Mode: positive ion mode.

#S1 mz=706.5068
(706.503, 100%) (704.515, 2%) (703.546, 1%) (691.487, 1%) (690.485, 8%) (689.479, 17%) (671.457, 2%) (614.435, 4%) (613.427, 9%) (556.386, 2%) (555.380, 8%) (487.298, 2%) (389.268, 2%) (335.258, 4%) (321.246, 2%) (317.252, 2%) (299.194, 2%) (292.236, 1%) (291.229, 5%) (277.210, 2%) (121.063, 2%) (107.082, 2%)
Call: Neutral losses: NH3 to 689.479. Tentative composition C37H72NO11+. Observed at 27.3 min.

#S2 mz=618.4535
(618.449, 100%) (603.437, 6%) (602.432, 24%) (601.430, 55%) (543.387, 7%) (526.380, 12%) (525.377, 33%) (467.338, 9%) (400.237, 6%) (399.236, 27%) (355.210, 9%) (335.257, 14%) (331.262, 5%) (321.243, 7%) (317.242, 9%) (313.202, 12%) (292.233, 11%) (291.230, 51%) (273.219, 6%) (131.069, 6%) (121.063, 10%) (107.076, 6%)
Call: Neutral losses: NH3 to 601.430. Formula candidates: C32H64N3O6S+, score 0.12. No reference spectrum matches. Observed at 27.6 min.

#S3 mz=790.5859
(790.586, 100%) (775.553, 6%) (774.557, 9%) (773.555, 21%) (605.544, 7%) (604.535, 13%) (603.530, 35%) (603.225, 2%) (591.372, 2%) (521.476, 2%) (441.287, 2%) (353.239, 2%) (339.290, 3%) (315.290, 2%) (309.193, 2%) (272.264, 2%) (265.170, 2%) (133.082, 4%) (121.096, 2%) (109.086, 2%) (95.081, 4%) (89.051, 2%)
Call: Neutral losses: NH3 to 773.555. Fragments with one fitting formula: 121.096 C4H13N2O2+. No confident formula. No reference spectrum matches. Observed at 28.3 min.

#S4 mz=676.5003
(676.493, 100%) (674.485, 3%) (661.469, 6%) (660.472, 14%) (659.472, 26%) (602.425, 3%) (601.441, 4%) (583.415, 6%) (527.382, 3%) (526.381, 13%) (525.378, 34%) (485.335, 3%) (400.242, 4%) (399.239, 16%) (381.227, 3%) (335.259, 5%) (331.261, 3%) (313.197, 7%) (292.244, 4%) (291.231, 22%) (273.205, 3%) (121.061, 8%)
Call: Neutral losses: NH3 to 659.472. Tentative composition C36H70NO10+. Observed at 28.3 min.

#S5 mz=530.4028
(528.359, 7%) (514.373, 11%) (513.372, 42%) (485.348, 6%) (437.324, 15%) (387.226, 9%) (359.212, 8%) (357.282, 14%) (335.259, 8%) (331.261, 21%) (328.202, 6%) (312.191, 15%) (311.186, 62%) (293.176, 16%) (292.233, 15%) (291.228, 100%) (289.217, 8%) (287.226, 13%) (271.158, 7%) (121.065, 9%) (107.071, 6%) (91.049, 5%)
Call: Neutral losses: NH3 to 513.372. Tentative composition C29H56NO7+. This scan alone may not settle the call. Much of the strong signal is not assigned to this ion. Observed at 27.7 min.

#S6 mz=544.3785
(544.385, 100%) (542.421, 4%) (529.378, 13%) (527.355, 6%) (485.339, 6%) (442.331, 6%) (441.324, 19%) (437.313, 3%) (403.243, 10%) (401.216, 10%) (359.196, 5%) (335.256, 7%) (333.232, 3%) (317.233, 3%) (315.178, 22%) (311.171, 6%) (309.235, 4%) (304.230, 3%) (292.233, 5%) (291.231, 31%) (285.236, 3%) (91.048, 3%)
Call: Formula candidates: C31H50N3O5+, score 0.47. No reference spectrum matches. Observed at 28.4 min.

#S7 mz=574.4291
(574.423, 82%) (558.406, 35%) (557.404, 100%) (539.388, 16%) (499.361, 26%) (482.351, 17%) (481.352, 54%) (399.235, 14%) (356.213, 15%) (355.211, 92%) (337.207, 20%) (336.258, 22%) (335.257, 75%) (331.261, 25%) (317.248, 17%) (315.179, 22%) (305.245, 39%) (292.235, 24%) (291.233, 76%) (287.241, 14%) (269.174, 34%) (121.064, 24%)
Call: Neutral losses: NH3 to 557.404, H2O + NH3 to 539.388. Formula candidates: C30H60N3O5S+, score 0.10. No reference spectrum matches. Observed at 27.7 min.

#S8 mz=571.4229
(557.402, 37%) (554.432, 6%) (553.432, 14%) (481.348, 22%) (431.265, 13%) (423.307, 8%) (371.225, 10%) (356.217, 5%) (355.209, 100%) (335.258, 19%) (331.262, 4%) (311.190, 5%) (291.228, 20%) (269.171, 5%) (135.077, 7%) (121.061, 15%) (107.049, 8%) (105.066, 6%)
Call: Tentative composition C32H59O8+. Another ion of the same compound would help confirm this. Observed at 28.8 min.

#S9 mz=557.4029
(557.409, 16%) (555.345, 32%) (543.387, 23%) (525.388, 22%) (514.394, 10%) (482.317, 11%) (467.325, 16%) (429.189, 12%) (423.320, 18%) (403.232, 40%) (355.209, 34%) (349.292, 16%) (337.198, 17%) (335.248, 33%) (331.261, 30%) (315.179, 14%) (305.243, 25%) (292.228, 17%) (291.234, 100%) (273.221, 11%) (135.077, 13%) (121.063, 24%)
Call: Neutral losses: HNCO to 514.394. No confident formula. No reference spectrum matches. Observed at 28.0 min.

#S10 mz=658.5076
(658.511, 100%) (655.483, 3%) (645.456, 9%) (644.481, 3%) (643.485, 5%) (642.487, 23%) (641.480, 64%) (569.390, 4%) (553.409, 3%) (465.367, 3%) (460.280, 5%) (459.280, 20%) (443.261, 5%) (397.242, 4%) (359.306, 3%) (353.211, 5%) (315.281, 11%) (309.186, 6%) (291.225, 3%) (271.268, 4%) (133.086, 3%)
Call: Neutral losses: NH3 to 641.480. Composition C33H72NO11+; not identified further. This scan alone may not settle the call. Observed at 28.6 min.

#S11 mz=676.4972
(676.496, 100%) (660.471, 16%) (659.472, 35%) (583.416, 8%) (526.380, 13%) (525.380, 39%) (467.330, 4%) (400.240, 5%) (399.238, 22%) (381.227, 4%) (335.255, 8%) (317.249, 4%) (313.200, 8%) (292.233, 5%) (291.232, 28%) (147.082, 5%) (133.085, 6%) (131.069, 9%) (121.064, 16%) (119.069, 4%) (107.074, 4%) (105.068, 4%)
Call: Neutral losses: NH3 to 659.472. Tentative composition C36H70NO10+. Observed at 28.7 min.

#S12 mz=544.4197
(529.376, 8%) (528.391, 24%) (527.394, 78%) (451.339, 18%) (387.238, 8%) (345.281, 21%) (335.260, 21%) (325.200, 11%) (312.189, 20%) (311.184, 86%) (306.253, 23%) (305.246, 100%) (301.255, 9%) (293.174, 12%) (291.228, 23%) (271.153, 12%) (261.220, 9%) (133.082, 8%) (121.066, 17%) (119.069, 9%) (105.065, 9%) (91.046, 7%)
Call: Neutral losses: NH3 to 527.394. Tentative composition C30H58NO7+. Much of the strong signal is not assigned to this ion. Observed at 28.9 min.

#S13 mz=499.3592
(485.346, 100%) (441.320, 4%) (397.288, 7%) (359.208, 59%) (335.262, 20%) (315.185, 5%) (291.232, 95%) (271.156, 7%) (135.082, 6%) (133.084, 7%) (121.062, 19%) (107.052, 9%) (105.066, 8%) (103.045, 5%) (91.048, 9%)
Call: Tentative composition C28H51O7+. Another ion of the same compound would help confirm this. Observed at 26.8 min.

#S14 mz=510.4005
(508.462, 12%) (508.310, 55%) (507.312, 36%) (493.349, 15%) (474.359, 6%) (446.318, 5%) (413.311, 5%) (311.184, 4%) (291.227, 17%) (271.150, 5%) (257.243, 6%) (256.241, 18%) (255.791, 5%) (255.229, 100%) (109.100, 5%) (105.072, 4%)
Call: Composition C26H56NO8+; not identified further. This scan alone may not settle the call. Observed at 28.7 min.

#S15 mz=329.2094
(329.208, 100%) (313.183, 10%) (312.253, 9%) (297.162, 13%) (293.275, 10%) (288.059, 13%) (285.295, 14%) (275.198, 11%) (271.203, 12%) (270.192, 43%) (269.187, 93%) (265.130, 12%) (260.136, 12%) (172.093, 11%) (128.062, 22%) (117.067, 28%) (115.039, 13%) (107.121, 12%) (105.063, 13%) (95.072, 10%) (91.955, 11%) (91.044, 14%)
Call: Neutral losses: C2H4O2 to 269.187. Tentative composition C21H29O3+. This scan alone may not settle the call. Much of the strong signal is not assigned to this ion. Observed at 26.5 min.

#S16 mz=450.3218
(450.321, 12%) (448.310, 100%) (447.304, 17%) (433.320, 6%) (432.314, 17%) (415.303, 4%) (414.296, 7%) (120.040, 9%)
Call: Tentative composition C26H44NO5+. This scan alone may not settle the call. Observed at 28.9 min.

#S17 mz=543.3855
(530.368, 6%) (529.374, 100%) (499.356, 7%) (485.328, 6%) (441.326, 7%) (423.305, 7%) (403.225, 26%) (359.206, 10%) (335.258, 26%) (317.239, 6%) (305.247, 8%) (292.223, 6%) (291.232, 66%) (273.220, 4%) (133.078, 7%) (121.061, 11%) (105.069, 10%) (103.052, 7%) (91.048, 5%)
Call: Tentative composition C30H55O8+. Another ion of the same compound would help confirm this. Observed at 26.9 min.

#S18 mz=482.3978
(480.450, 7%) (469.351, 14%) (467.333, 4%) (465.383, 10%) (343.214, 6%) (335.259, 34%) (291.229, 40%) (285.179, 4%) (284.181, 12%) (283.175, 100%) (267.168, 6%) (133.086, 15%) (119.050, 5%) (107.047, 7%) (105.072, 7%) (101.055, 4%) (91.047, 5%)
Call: Formula candidates: C27H52N3O4+, score 0.11. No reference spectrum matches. Observed at 28.4 min.

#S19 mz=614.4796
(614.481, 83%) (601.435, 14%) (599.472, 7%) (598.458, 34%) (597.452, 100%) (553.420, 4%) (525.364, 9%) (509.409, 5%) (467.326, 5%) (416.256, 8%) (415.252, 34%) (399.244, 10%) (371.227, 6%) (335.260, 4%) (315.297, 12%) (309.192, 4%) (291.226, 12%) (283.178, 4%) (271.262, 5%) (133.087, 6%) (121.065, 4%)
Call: Neutral losses: NH3 to 597.452. Tentative composition C31H68NO10+. This scan alone may not settle the call. Observed at 28.7 min.

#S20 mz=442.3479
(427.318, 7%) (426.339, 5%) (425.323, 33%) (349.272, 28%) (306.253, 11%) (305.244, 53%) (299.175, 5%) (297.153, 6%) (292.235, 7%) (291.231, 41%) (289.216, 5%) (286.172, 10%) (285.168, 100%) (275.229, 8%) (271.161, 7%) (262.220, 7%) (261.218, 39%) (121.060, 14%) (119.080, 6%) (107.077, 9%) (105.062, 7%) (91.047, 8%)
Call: Neutral losses: NH3 to 425.323. Fragments with one fitting formula: 119.080 C4H11N2O2+. No confident formula. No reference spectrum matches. Observed at 28.1 min.

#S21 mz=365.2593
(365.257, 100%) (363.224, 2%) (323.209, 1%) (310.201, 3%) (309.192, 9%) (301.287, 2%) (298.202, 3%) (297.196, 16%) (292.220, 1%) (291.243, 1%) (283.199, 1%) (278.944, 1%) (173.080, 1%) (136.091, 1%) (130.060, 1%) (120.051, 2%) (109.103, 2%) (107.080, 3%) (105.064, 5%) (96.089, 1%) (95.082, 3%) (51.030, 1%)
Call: Neutral losses: C5H8 to 297.196. Fragments with one fitting formula: 107.080 C3H11N2O2+, 105.064 C3H9N2O2+. No confident formula. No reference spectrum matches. Observed at 27.6 min.

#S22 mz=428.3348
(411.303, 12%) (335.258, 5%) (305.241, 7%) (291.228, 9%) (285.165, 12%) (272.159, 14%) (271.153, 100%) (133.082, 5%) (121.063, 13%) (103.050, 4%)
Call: Tentative composition C24H46NO5+. This scan alone may not settle the call. Observed at 26.9 min.

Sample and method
Organisms in the study include: Salinispora, Pseudomonas stutzeri, Pseudomonas plecoglossicida, Bacillus velezensis
Mass spectrometer: micrOTOF-Q II
Preparation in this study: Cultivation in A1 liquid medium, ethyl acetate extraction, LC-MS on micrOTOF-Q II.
Medium: A1 liquid medium
Material: culture extract
Extract: ethyl acetate
Dataset: Dataset Creation from GNPS Molcular Networking - LOTE03
Keywords: Marine, Bacteria
Accession: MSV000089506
